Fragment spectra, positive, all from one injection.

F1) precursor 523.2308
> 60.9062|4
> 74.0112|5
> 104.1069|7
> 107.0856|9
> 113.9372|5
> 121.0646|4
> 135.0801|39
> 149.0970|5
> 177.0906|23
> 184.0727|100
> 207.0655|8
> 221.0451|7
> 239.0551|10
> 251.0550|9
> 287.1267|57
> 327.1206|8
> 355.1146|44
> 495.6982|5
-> Small ions: 135.0801 C9H11O+, 107.0856 C8H11+, 104.1069 C5H14NO+. No confident formula. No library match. RT = 578 s

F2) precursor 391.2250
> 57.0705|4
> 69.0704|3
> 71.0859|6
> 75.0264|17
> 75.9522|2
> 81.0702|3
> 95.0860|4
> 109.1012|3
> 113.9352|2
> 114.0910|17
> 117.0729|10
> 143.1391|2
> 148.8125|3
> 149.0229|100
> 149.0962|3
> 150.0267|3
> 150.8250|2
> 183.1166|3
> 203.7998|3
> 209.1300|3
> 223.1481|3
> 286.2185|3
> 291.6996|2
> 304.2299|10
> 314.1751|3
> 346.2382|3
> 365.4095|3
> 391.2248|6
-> Best ion formula, uncertain: C24H32NaO3+. RT = 581 s.
Fragment ions: 57.0705 C4H9+ | 71.0859 C5H11+ | 149.0229 C8H5O3+ | 391.2248 C24H32NaO3+ (precursor)

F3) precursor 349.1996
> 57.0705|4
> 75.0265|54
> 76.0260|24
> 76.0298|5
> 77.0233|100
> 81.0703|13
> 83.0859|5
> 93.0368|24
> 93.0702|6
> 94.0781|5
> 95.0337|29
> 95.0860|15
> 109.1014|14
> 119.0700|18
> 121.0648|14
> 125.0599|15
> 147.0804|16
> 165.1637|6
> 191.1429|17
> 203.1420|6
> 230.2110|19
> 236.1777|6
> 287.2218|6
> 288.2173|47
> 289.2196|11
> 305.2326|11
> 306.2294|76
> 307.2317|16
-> Best ion formula, uncertain: C20H29O5+. Much of the strong signal is not assigned to this ion. RT = 585 s

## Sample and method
The study covers: Bacteria, Fungi
MS platform: Q Exactive Plus
Run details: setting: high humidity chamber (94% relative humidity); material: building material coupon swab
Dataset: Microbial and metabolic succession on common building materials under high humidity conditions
